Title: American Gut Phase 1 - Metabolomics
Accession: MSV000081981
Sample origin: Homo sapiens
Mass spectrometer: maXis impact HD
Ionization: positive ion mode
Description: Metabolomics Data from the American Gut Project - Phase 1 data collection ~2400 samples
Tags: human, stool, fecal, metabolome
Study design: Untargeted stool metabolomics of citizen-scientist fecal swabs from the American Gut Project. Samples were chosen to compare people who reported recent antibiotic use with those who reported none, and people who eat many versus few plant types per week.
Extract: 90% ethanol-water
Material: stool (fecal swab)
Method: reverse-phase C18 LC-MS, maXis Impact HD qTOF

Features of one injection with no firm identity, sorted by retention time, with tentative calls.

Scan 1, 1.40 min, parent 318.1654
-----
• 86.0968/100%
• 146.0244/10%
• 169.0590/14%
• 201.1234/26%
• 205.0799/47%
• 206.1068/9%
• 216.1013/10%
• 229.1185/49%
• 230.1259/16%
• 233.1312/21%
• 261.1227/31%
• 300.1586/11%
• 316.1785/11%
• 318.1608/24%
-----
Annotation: Fragments with one fitting formula: 86.0968 C5H12N+.

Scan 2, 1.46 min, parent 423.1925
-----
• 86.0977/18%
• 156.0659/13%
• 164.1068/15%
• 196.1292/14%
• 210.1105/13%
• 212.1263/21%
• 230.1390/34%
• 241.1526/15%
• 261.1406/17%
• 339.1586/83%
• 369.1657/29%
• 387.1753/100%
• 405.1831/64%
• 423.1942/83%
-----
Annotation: Losses from the precursor: H2O to 405.1831, C6H10O5 to 261.1406. Fragments with one fitting formula: 164.1068 C10H14NO+, 156.0659 C7H10NO3+.

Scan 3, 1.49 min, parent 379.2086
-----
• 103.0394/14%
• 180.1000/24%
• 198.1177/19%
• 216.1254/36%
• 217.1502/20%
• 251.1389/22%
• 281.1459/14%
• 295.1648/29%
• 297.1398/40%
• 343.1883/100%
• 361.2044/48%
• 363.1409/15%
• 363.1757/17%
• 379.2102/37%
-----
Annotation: Losses from the precursor: 2 H2O to 343.1883. Fragments with one fitting formula: 103.0394 C4H7O3+.

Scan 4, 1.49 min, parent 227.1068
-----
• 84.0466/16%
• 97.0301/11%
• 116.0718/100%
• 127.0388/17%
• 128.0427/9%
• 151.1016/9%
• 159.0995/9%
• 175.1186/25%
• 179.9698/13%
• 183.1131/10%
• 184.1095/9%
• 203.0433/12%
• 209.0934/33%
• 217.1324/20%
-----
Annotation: No annotation.

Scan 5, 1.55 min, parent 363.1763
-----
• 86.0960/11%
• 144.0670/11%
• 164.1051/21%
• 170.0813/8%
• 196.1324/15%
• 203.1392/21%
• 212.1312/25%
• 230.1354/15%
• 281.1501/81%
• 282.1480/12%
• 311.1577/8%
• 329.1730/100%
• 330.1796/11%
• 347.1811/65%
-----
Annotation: Best ion formula, uncertain: C15H27N2O8+. Another ion of the same compound would help confirm this.

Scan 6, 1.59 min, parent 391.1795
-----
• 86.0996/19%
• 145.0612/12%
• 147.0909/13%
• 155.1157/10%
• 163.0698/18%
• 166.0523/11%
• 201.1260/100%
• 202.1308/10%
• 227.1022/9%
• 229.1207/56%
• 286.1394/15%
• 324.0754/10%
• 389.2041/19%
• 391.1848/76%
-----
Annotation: Fragments with one fitting formula: 145.0612 C5H9N2O3+.

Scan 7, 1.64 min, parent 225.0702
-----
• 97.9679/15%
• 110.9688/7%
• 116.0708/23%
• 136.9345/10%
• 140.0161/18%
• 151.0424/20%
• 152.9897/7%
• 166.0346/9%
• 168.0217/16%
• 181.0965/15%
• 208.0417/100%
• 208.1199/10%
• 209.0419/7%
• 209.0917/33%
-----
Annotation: No confident match or formula.

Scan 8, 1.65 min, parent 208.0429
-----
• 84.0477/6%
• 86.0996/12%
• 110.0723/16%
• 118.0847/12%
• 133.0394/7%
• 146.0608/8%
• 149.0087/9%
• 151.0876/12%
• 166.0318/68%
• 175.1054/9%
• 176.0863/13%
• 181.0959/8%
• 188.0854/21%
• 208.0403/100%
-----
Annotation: Losses from the precursor: C2H2O to 166.0318. Fragments with one fitting formula: 133.0394 C7H5N2O+.

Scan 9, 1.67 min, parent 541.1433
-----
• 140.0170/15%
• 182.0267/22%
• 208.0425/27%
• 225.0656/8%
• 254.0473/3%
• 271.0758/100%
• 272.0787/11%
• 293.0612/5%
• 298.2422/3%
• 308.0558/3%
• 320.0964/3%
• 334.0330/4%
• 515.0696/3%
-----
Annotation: Ion formula C22H29N4O8S2+; adduct and structure open. This scan alone may not settle the call. (p = 0.96).
Peak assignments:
m/z 208.0425 C10H10NO2S+
m/z 182.0267 C8H8NO2S+
m/z 140.0170 C6H6NOS+

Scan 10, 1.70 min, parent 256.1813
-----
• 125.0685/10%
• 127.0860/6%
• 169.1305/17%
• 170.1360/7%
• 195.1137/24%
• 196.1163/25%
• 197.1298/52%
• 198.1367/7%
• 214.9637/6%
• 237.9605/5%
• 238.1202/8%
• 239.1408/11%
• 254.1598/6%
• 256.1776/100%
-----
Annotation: Unknown.

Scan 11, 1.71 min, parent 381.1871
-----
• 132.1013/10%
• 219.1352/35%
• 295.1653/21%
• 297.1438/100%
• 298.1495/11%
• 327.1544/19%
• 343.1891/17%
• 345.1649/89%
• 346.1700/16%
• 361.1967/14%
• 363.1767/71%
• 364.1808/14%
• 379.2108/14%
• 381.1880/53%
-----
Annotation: Likely formula C15H28N2O9 ([M+H]+, ion C15H29N2O9+).

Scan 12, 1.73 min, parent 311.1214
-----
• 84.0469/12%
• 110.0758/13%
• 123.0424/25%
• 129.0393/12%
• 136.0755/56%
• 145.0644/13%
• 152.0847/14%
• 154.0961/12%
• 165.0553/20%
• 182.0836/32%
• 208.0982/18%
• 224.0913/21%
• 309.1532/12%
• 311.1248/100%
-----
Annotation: Fragments with one fitting formula: 136.0755 C8H10NO+.

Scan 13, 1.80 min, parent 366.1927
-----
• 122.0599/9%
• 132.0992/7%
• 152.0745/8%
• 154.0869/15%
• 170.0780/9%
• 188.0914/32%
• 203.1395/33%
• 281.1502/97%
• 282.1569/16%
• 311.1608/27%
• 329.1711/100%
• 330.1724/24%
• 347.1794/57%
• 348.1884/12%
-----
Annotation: Fragments with one fitting formula: 154.0869 C8H12NO2+, 122.0599 C7H8NO+.

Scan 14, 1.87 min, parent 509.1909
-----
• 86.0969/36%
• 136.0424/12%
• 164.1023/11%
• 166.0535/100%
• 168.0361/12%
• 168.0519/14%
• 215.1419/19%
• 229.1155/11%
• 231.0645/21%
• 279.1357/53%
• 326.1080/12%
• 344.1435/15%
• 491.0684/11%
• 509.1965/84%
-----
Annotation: Fragments with one fitting formula: 86.0969 C5H12N+.

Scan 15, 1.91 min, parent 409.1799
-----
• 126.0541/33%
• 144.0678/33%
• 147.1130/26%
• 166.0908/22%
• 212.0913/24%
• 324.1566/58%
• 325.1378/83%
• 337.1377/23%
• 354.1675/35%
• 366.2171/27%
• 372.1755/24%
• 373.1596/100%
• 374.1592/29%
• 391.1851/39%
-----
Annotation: Losses from the precursor: 2 H2O to 373.1596. Fragments with one fitting formula: 147.1130 C6H15N2O2+.

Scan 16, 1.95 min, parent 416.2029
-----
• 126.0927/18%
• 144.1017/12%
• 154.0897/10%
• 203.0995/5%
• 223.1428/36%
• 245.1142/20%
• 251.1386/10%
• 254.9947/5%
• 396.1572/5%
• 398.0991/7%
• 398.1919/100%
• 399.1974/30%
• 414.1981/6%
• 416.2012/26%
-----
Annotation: Losses from the precursor: H2O to 398.1919. Fragments with one fitting formula: 144.1017 C7H14NO2+.

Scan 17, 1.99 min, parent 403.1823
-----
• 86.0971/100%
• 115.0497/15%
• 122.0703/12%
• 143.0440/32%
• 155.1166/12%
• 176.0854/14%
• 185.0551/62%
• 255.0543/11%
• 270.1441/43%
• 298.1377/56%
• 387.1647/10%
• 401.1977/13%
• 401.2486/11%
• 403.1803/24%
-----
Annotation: Best ion formula, uncertain: C16H27N4O8+. Likely class: Polypeptides. (p = 0.57).
Peak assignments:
m/z 403.1803 C16H27N4O8+ precursor
m/z 387.1647 C16H25N3O8+•
m/z 185.0551 C7H9N2O4+
m/z 115.0497 C4H7N2O2+
m/z 86.0971 C5H12N+

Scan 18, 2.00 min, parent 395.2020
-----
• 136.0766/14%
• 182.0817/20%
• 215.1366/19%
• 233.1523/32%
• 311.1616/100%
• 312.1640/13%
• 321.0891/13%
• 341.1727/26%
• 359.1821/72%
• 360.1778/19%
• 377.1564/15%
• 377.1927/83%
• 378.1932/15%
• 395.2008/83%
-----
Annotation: Losses from the precursor: H2O to 377.1927, 2 H2O to 359.1821. Ranked ion formulas (unconfirmed): C16H31N2O9+, score 0.73. The first would be C16H30N2O9 as [M+H]+. Under C16H31N2O9+: fragments: 377.1927 C16H29N2O8+, 359.1821 C16H27N2O7+, 311.1616 C15H23N2O5+, 182.0817 C9H12NO3+, 136.0766 C8H10NO+.

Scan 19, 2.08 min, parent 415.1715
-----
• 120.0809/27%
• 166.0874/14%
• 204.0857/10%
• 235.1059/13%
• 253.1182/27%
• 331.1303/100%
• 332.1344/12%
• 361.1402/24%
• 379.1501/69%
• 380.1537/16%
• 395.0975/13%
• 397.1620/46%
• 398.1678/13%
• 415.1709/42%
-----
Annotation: Best ion formula, uncertain: C18H27N2O9+. (p = 0.81).
Peak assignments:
m/z 415.1709 C18H27N2O9+ precursor
m/z 397.1620 C18H25N2O8+ (H2O lost)
m/z 379.1501 C18H23N2O7+ (2 H2O lost)
m/z 361.1402 C18H21N2O6+ (3 H2O lost)
m/z 331.1303 C17H19N2O5+ (CH8O4 lost)
m/z 253.1182 C12H17N2O4+ (C6H10O5 lost)
m/z 166.0874 C9H12NO2+
m/z 120.0809 C8H10N+

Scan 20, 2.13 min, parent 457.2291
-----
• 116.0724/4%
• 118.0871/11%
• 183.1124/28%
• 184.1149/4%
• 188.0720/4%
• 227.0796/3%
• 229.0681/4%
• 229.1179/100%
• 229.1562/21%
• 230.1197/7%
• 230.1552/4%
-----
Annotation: Best ion formula, uncertain: C20H33N4O8+. (p = 0.58).
Peak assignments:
m/z 229.1179 C10H17N2O4+
m/z 183.1124 C9H15N2O2+
m/z 118.0871 C5H12NO2+

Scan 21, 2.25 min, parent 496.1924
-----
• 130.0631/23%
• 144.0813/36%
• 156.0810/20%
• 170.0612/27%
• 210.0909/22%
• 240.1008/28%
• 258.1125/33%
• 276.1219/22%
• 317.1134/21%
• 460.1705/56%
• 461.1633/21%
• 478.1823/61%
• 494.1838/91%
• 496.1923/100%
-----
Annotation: Losses from the precursor: H2O to 478.1823. Fragments with one fitting formula: 156.0810 C11H10N+, 144.0813 C10H10N+.

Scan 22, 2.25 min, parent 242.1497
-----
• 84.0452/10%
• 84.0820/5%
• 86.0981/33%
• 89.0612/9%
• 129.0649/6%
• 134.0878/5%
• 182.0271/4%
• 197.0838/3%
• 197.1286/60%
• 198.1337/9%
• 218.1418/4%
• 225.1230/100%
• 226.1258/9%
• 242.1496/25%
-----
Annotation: Best ion formula, uncertain: C11H20N3O3+. Another ion of the same compound would help confirm this. (p = 0.61).
Peak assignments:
m/z 242.1496 C11H20N3O3+ precursor
m/z 225.1230 C11H17N2O3+ (NH3 lost)
m/z 197.1286 C10H17N2O2+ (CH3NO lost)
m/z 84.0452 C4H6NO+ (C7H14N2O2 lost)

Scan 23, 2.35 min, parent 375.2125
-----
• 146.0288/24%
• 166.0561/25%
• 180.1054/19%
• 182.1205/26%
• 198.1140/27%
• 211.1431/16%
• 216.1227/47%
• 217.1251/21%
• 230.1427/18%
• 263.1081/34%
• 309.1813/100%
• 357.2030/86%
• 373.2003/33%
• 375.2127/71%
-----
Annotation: Best ion formula, uncertain: C17H31N2O7+.

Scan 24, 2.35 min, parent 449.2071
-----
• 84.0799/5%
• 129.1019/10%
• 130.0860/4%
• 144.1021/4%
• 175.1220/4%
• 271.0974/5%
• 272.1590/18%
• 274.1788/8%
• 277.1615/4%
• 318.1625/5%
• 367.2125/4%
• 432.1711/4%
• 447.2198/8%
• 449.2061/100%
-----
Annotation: Fragments with one fitting formula: 144.1021 C7H14NO2+, 130.0860 C6H12NO2+.

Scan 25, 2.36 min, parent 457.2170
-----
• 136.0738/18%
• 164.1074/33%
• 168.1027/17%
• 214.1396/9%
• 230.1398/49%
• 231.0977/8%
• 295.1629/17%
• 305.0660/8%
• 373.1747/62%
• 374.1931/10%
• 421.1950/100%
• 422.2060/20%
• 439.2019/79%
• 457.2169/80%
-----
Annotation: Fragments with one fitting formula: 168.1027 C9H14NO2+, 164.1074 C10H14NO+.

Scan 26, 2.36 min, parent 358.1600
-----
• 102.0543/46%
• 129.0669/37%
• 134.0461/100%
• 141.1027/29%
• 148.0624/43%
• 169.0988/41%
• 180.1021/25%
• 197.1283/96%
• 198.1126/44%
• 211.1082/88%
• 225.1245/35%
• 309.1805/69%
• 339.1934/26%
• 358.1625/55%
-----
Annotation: Fragments with one fitting formula: 148.0624 C6H6N5+, 141.1027 C7H13N2O+, 134.0461 C5H4N5+.

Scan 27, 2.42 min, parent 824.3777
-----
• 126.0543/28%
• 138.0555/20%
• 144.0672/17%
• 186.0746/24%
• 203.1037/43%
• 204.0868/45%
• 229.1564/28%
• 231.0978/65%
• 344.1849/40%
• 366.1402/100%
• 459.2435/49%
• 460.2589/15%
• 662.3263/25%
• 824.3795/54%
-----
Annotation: Losses from the precursor: C6H10O5 to 662.3263. Fragments with one fitting formula: 138.0555 C7H8NO2+.

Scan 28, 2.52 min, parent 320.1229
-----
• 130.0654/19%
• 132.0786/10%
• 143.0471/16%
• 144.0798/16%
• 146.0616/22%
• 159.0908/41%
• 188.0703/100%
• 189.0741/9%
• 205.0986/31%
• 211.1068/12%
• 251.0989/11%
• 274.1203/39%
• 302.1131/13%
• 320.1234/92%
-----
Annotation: Losses from the precursor: H2O to 302.1131. Fragments with one fitting formula: 130.0654 C9H8N+.

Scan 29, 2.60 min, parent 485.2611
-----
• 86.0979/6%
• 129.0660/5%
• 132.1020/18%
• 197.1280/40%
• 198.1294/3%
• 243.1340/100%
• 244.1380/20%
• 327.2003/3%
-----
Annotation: Best ion formula, uncertain: C22H37N4O8+. (p = 0.90).
Peak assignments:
m/z 243.1340 C11H19N2O4+
m/z 197.1280 C10H17N2O2+
m/z 132.1020 C6H14NO2+
m/z 129.0660 C5H9N2O2+
